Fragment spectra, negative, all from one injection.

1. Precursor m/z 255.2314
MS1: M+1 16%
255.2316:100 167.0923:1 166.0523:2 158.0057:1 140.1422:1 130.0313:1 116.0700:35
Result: Composition C16H31O2-; not identified further. It comes off at 5.4 min. Collision energy 35.

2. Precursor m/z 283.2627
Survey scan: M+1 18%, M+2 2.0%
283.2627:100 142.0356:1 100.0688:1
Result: Best ion formula, uncertain: C18H35O2-. A better scan would help confirm this. It comes off at 5.6 min. Collision energy 35.

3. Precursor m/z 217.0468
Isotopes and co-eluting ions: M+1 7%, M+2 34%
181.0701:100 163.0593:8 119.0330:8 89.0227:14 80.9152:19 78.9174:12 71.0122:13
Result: Tentatively Mannitol, OCC(O)C(O)C(O)C(O)CO or a related isomer (C6H14O6, [M+Cl]-). It comes off at 6.5 min. Collision energy 35.

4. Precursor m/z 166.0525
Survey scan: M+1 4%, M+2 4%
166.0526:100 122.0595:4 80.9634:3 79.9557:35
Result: Likely inorganic or metal-containing ion. A better scan would help confirm this. Confidence 0.78. It comes off at 5.3 min. Collision energy 35.

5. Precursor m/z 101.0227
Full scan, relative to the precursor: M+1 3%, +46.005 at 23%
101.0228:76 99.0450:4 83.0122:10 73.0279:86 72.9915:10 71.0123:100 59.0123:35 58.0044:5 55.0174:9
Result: Losses from the precursor: CO to 73.0279, CH2O to 71.0123, C2H2O to 59.0123. It comes off at 7.1 min. Collision energy 35.

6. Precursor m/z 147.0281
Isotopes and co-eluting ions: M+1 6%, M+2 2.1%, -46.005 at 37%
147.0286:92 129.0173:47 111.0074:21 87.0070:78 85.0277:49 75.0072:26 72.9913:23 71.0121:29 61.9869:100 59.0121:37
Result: Losses from the precursor: H2O to 129.0173, 2 H2O to 111.0074, C2H4O2 to 87.0070. It comes off at 5.9 min. Collision energy 35.

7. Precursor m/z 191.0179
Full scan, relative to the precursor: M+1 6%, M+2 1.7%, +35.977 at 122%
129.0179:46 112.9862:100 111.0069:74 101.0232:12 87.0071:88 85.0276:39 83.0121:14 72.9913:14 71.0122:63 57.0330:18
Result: Composition C6H7O7-; not identified further. Much of the strong signal is not assigned to this ion. It comes off at 5.9 min. Collision energy 35.

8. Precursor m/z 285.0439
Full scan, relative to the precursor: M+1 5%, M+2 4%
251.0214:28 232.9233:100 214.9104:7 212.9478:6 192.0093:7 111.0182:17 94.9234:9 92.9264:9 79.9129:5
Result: Likely inorganic or metal-containing ion. Confidence 0.80. It comes off at 6.6 min. Collision energy 35.

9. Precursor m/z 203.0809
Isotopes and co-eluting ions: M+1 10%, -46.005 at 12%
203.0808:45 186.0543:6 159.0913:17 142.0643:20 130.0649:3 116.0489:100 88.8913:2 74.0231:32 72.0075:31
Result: Losses from the precursor: CO2 to 159.0913. Best ion formula, uncertain: C11H11N2O2-. The call may need more than this one scan. Much of the strong signal is not assigned to this ion. It comes off at 4.9 min. Collision energy 35.

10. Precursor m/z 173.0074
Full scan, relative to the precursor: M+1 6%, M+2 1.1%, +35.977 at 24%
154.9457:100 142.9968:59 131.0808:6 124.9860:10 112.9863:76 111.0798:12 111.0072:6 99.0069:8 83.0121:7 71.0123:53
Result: Losses from the precursor: CH2O to 142.9968, C2H4O2 to 112.9863. Composition C6H5O6-; not identified further. A better scan would help confirm this. Much of the strong signal is not assigned to this ion. It comes off at 6.4 min. Collision energy 35.

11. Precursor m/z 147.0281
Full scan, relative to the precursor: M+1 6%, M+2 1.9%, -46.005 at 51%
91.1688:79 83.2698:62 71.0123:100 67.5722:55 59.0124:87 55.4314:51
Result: Composition C5H7O5-; not identified further. A better scan would help confirm this. Much of the strong signal is not assigned to this ion. It comes off at 6.4 min. Collision energy 35.

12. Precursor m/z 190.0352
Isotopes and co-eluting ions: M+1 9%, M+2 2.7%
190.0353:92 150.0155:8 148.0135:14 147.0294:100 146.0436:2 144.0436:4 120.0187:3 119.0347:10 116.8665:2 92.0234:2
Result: Losses from the precursor: HNCO to 147.0294. Formula candidates: C6H8NO6- 0.74. Top candidate: [M-H]- of C6H9NO6. It comes off at 4.2 min. Collision energy 35.

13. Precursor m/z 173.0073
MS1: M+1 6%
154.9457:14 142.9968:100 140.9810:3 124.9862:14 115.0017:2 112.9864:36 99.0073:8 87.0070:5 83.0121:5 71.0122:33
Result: Losses from the precursor: CH2O to 142.9968, C2H4O2 to 112.9864. Best ion formula, uncertain: C6H5O6-. The call may need more than this one scan. It comes off at 5.0 min. Collision energy 35.

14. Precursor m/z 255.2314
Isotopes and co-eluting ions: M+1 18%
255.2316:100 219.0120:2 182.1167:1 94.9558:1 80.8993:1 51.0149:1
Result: Best ion formula, uncertain: C16H31O2-. It comes off at 5.9 min. Collision energy 35.

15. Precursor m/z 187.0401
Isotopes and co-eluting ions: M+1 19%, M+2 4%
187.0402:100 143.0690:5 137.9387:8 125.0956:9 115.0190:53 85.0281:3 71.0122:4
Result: Formula candidates: C11H7O3- 0.56. Top candidate: [M-H]- of C11H8O3. It comes off at 4.2 min. Collision energy 35.

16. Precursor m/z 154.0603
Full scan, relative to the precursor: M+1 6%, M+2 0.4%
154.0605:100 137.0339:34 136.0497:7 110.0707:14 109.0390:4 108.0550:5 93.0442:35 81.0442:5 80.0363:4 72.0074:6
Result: Losses from the precursor: NH3 to 137.0339, H2O to 136.0497, CO2 to 110.0707, CH2O2 to 108.0550. It comes off at 7.0 min. Collision energy 35.

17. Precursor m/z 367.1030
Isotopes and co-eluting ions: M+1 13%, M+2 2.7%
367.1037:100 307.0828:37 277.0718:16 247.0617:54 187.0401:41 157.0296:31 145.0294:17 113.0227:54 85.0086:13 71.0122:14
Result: Losses from the precursor: C2H4O2 to 307.0828, C6H12O6 to 187.0401. It comes off at 6.8 min. Collision energy 35.

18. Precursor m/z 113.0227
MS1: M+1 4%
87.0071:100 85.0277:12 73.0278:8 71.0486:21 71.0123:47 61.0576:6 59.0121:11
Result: Losses from the precursor: CO to 85.0277, C2H2O to 71.0123. It comes off at 7.3 min. Collision energy 35.

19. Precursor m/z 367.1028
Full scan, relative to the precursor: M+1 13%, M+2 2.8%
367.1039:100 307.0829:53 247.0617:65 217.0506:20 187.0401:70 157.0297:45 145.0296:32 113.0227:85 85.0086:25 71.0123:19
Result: Losses from the precursor: C2H4O2 to 307.0829, C6H12O6 to 187.0401. It comes off at 7.2 min. Collision energy 35.

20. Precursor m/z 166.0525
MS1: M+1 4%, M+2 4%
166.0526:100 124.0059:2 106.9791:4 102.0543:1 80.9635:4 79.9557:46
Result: Likely inorganic or metal-containing ion. A better scan would help confirm this. Confidence 0.71. It comes off at 4.3 min. Collision energy 35.

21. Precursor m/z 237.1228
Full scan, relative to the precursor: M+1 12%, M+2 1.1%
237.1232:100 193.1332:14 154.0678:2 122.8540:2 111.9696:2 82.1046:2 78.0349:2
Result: Losses from the precursor: CO2 to 193.1332. Fragments with one fitting formula: 78.0349 C5H4N-. It comes off at 5.6 min. Collision energy 35.

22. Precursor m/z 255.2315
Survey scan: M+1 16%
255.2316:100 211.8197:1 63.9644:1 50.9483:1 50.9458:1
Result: Best ion formula, uncertain: C16H31O2-. It comes off at 6.3 min. Collision energy 35.

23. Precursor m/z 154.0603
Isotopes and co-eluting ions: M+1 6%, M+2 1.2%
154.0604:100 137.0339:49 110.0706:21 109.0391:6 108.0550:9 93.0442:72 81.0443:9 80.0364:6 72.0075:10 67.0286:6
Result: Losses from the precursor: NH3 to 137.0339, CO2 to 110.0706, CH2O2 to 108.0550. It comes off at 7.5 min. Collision energy 40.

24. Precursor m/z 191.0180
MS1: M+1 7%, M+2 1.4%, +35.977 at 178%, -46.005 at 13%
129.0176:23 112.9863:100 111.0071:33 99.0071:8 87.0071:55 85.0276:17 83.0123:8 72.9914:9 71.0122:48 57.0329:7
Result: Best ion formula, uncertain: C6H7O7-. The call may need more than this one scan. Much of the strong signal is not assigned to this ion. It comes off at 6.3 min. Collision energy 35.

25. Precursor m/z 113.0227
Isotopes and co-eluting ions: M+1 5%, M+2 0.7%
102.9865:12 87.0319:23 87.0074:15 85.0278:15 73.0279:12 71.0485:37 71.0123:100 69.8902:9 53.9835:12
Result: Losses from the precursor: CO to 85.0278, C2H2O to 71.0123. It comes off at 6.9 min. Collision energy 35.

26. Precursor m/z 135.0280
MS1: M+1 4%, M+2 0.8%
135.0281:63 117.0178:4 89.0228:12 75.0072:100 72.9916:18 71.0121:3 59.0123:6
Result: Losses from the precursor: CH2O2 to 89.0228, C2H4O2 to 75.0072. It comes off at 6.6 min. Collision energy 35.

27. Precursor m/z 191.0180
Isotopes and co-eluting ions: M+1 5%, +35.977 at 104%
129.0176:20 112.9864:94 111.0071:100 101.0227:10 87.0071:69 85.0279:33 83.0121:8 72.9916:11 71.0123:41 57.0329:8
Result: Composition C6H7O7-; not identified further. A better scan would help confirm this. Much of the strong signal is not assigned to this ion. It comes off at 6.7 min. Collision energy 35.

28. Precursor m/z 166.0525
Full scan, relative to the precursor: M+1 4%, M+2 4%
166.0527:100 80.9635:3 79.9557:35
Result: Likely inorganic or metal-containing ion. A better scan would help confirm this. Confidence 0.76. It comes off at 4.8 min. Collision energy 35.

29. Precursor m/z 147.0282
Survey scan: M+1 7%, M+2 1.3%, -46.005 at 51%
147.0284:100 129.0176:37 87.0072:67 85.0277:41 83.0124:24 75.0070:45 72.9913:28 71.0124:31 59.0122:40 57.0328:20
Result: Losses from the precursor: H2O to 129.0176, C2H4O2 to 87.0072, CH2O2 + H2O to 83.0124. It comes off at 6.3 min. Collision energy 35.

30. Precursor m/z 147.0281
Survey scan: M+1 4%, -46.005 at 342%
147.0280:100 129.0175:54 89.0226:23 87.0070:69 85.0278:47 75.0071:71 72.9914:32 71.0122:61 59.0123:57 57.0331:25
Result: Losses from the precursor: H2O to 129.0175, C2H4O2 to 87.0070. It comes off at 7.0 min. Collision energy 35.

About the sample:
Organism or sample type: Homo sapiens
Mass spectrometer: Thermo Q Exactive Orbitrap
Preparation in this study: Cells rinsed in ice-cold ammonium acetate, extracted with 80% methanol, dried, resuspended in water/acetonitrile; ZIC-pHILIC HILIC column, Q-Exactive, polarity switching, MS1 resolution 70,000.
Treatment: IL-2 and IL-15 stimulation
Material: primary NK cells from blood
Time: day 3
Data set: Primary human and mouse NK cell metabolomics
